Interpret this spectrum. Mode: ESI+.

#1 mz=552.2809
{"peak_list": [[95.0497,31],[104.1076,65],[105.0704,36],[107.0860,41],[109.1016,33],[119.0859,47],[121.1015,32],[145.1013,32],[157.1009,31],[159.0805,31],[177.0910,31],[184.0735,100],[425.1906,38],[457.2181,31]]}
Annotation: Low-mass fragments fit 145.1013 C11H13+, 121.1015 C9H13+, 119.0859 C9H11+, 109.1016 C8H13+, 107.0860 C8H11+, 105.0704 C8H9+, 104.1076 C5H14NO+, 95.0497 C6H7O+. Often a marker: 104.1076 (choline); isomers are possible. It comes off at 585 s.

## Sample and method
Source given for the study: environmental samples
Acquired on: Q Exactive
Preparation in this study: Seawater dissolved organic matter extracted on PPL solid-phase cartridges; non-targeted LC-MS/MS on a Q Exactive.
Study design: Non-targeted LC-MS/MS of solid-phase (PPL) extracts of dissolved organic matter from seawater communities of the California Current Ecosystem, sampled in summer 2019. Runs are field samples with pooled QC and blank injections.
Extract: PPL solid-phase extraction
Material: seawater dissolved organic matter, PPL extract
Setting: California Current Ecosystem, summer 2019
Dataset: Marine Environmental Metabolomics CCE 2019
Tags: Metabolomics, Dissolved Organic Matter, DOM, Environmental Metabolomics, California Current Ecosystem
